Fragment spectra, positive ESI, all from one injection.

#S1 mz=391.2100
  peak_mz=95.086, height=129, label=C7H11+
  peak_mz=137.096, height=139, label=C9H13O+
  peak_mz=149.023, height=825, label=C8H5O3+
  peak_mz=171.117, height=97, label=C13H15+
  peak_mz=234.976, height=157
  peak_mz=235.979, height=159
  peak_mz=323.123, height=153
  peak_mz=359.185, height=132
  peak_mz=374.082, height=153
  peak_mz=391.207, height=999, label=C20H32NaO6+ (precursor)
Best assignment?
Likely formula C20H32O6 ([M+Na]+, ion C20H32NaO6+). A better scan would help confirm this. Eluted at 10.2 min.

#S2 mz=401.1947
  peak_mz=95.085, height=81, label=C7H11+
  peak_mz=107.086, height=81, label=C8H11+
  peak_mz=121.101, height=70, label=C9H13+
  peak_mz=123.042, height=179, label=C5H8NaO2+
  peak_mz=123.080, height=83, label=C8H11O+
  peak_mz=137.058, height=112, label=C6H10NaO2+
  peak_mz=197.078, height=67, label=C8H14NaO4+
  peak_mz=343.130, height=74
  peak_mz=384.181, height=102
  peak_mz=401.193, height=999, label=C21H30NaO6+ (precursor)
Which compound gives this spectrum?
Likely formula C21H30O6 ([M+Na]+, ion C21H30NaO6+). Eluted at 9.9 min.

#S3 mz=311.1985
  peak_mz=85.101, height=673, label=C6H13+
  peak_mz=98.984, height=999, label=H4O4P+
  peak_mz=99.117, height=63, label=C7H15+
  peak_mz=109.101, height=60, label=C8H13+
  peak_mz=123.042, height=110
  peak_mz=123.081, height=70, label=C8H11O+
  peak_mz=143.010, height=458, label=C2H8O5P+
  peak_mz=181.084, height=55
  peak_mz=237.108, height=84
  peak_mz=311.198, height=57, label=C14H32O5P+ (precursor)
Annotation?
Likely formula C14H31O5P ([M+H]+, ion C14H32O5P+). Eluted at 9.8 min.

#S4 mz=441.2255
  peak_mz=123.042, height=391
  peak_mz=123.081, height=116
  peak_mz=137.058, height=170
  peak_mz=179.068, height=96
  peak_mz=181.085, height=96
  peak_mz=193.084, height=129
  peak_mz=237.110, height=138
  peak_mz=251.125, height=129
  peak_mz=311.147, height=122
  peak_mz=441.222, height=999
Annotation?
Low-mass fragments fit 123.081 C8H11O+. No formula scored well. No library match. Eluted at 10.3 min.

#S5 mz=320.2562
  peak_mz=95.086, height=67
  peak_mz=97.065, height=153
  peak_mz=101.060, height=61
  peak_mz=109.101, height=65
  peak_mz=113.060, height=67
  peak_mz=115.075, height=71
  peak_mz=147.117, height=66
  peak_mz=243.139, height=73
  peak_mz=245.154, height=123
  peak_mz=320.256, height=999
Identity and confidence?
Low-mass fragments fit 115.075 C6H11O2+, 113.060 C6H9O2+, 109.101 C8H13+, 101.060 C5H9O2+, 97.065 C6H9O+, 95.086 C7H11+. No formula scored well. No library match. Eluted at 10.2 min.

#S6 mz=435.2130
  peak_mz=95.085, height=130, label=C7H11+
  peak_mz=97.065, height=195, label=C6H9O+
  peak_mz=109.065, height=133, label=C7H9O+
  peak_mz=109.101, height=131, label=C8H13+
  peak_mz=115.076, height=262, label=C6H11O2+
  peak_mz=123.042, height=188, label=C5H8NaO2+
  peak_mz=123.080, height=173, label=C8H11O+
  peak_mz=146.982, height=204, label=C2H5NaO4P+
  peak_mz=321.144, height=744, label=C12H27NaO6P+
  peak_mz=435.211, height=999, label=C18H37NaO8P+ (precursor)
Which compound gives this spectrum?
Likely formula C18H37O8P ([M+Na]+, ion C18H37NaO8P+). Class: Organic phosphoric acids and derivatives. A better scan would help confirm this. Eluted at 10.2 min.
Candidates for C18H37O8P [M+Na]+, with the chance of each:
  bis(2-butoxyethyl) 2-(4-oxobutoxy)ethyl phosphate, CCCCOCCOP(=O)(OCCOCCCC)OCCOCCCC=O 14%
  not listed 86%

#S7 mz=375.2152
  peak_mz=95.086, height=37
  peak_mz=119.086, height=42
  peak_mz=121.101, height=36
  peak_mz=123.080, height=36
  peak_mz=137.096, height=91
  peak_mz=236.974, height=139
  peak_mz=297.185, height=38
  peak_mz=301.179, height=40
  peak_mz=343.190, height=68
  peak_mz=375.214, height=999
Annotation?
Neutral losses: CH4O to 343.190. Low-mass fragments fit 137.096 C9H13O+, 123.080 C8H11O+, 121.101 C9H13+, 119.086 C9H11+, 95.086 C7H11+. No formula scored well. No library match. Eluted at 10.2 min.

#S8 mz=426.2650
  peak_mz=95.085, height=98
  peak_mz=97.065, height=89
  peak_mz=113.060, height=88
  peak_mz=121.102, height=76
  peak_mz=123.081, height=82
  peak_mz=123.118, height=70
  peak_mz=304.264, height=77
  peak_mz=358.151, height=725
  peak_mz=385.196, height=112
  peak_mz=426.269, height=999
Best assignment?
Low-mass fragments fit 121.102 C9H13+, 113.060 C6H9O2+, 97.065 C6H9O+, 95.085 C7H11+. No formula scored well. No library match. Eluted at 10.3 min.

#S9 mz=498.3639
  peak_mz=90.977, height=79
  peak_mz=93.070, height=84, label=C7H9+
  peak_mz=95.086, height=102, label=C7H11+
  peak_mz=107.085, height=97, label=C8H11+
  peak_mz=119.085, height=97, label=C9H11+
  peak_mz=121.101, height=103, label=C9H13+
  peak_mz=123.080, height=117, label=C8H11O+
  peak_mz=158.964, height=85
  peak_mz=199.169, height=999, label=C12H23O2+
  peak_mz=226.952, height=96
What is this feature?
Tentatively CCCCCCCCCC(=O)OCCOCCOCCOCCOCCOCCOCCO (C24H48O9, [M+NH4]+). A better scan would help confirm this. Eluted at 10.1 min.
Candidates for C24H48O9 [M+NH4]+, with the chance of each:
  CCCCCCCCCC(=O)OCCOCCOCCOCCOCCOCCOCCO 52%
  not listed 48%

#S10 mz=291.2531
  peak_mz=85.101, height=288, label=C6H13+
  peak_mz=89.060, height=999
  peak_mz=95.086, height=102, label=C7H11+
  peak_mz=109.101, height=103, label=C8H13+
  peak_mz=133.086, height=182
  peak_mz=151.097, height=280, label=C6H15O4+
  peak_mz=231.139, height=105
  peak_mz=233.154, height=91
  peak_mz=259.169, height=126
  peak_mz=273.185, height=130
What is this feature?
Likely formula C16H34O4 ([M+H]+, ion C16H35O4+). Class: Organooxygen compounds. Eluted at 10.4 min.
Candidates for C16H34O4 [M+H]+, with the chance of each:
  2-[2-(2-decoxyethoxy)ethoxy]ethanol, CCCCCCCCCCOCCOCCOCCO 38%
  2-[2-[2-(3-methylnonoxy)ethoxy]ethoxy]ethanol, CCCCCCC(C)CCOCCOCCOCCO 4%
  2-[2-[2-(7-methylnonoxy)ethoxy]ethoxy]ethanol, CCC(C)CCCCCCOCCOCCOCCO 3%
  not listed 55%

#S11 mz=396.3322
  peak_mz=89.060, height=999, label=C4H9O2+
  peak_mz=95.086, height=217, label=C7H11+
  peak_mz=97.065, height=392, label=C6H9O+
  peak_mz=99.044, height=258, label=C5H7O2+
  peak_mz=125.060, height=267, label=C7H9O2+
  peak_mz=133.086, height=467, label=C6H13O3+
  peak_mz=239.149, height=308, label=C10H23O6+
  peak_mz=316.224, height=315
  peak_mz=355.188, height=653
  peak_mz=379.305, height=262, label=C20H43O6+
Identity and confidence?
Best ion formula, uncertain: C20H46NO6+. Eluted at 10.4 min.
Candidates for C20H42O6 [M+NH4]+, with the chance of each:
  2-[2-[2-[2-(2-decoxyethoxy)ethoxy]ethoxy]ethoxy]ethanol, CCCCCCCCCCOCCOCCOCCOCCOCCO 38%
  CC(C)CCCCCCCOCCOCCOCCOCCOCCO 6%
  not listed 56%

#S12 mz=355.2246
  peak_mz=83.086, height=54, label=C6H11+
  peak_mz=85.101, height=403, label=C6H13+
  peak_mz=89.060, height=750, label=C4H9O2+
  peak_mz=97.101, height=74, label=C7H13+
  peak_mz=98.984, height=999, label=H4O4P+
  peak_mz=107.085, height=39
  peak_mz=125.000, height=204, label=C2H6O4P+
  peak_mz=169.026, height=48, label=C4H10O5P+
  peak_mz=187.037, height=677, label=C4H12O6P+
  peak_mz=355.226, height=245, label=C16H36O6P+ (precursor)
What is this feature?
[M+H]+ of C16H35O6P; a weak lead is 2-(2-dodecoxyethoxy)ethyl dihydrogen phosphate, CCCCCCCCCCCCOCCOCCOP(=O)(O)O or something close to it. Class: Organic phosphoric acids and derivatives. Eluted at 10.0 min.
Candidates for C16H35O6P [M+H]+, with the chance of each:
  2-(2-dodecoxyethoxy)ethyl dihydrogen phosphate, CCCCCCCCCCCCOCCOCCOP(=O)(O)O 27%
  not listed 73%

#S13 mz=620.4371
  peak_mz=89.060, height=999, label=C4H9O2+
  peak_mz=99.044, height=209, label=C5H7O2+
  peak_mz=121.065, height=293, label=C8H9O+
  peak_mz=123.080, height=230, label=C8H11O+
  peak_mz=133.086, height=810, label=C6H13O3+
  peak_mz=165.091, height=239, label=C10H13O2+
  peak_mz=177.112, height=231, label=C8H17O4+
  peak_mz=233.190, height=271, label=C16H25O+
  peak_mz=277.217, height=496, label=C18H29O2+
  peak_mz=603.409, height=205, label=C32H59O10+
Best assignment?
[M+NH4]+ of C32H58O10; a weak lead is CCCCCCCCc1ccc(OCCOCCOCCOCCOCCOCCOCCOCCOCCO)cc1 or something close to it. Eluted at 10.4 min.
Candidates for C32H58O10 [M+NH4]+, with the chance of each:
  CCCCCCCCc1ccc(OCCOCCOCCOCCOCCOCCOCCOCCOCCO)cc1 18%
  Igepal CA, CC(C)(C)CC(C)(C)c1ccc(OCCOCCOCCOCCOCCOCCOCCOCCOCCO)cc1 17%
  not listed 65%

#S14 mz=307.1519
  peak_mz=95.086, height=80, label=C7H11+
  peak_mz=109.101, height=84, label=C8H13+
  peak_mz=145.102, height=111, label=C11H13+
  peak_mz=173.096, height=124, label=C12H13O+
  peak_mz=187.112, height=104, label=C13H15O+
  peak_mz=215.107, height=164, label=C14H15O2+
  peak_mz=247.133, height=209, label=C15H19O3+
  peak_mz=249.110, height=87, label=C12H18NaO4+
  peak_mz=275.128, height=176
  peak_mz=307.152, height=999, label=C15H24NaO5+ (precursor)
What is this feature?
Best ion formula, uncertain: C15H24NaO5+. This spectrum alone may not be enough to confirm it. Eluted at 10.0 min.
Candidates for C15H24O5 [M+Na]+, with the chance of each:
  CC1CCC2C(C)C(O)OC3OCC4(C)CC1C32OO4 6%
  CC1CCC2C(C)CCC3C(C)C(=O)OC(O1)C23OO 4%
  not listed 90%

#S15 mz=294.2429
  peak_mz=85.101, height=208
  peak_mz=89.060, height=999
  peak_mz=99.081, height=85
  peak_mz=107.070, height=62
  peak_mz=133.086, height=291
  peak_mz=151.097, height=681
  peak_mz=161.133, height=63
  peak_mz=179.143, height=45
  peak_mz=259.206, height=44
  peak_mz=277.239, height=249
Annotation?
Ion formula C18H32NO2+; adduct and structure open. A better scan would help confirm this. Eluted at 10.0 min.

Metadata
Source given for the study: environmental samples
Mass spectrometer: Q Exactive
Extract: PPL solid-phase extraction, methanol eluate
Material: seawater dissolved organic matter extract
Dataset: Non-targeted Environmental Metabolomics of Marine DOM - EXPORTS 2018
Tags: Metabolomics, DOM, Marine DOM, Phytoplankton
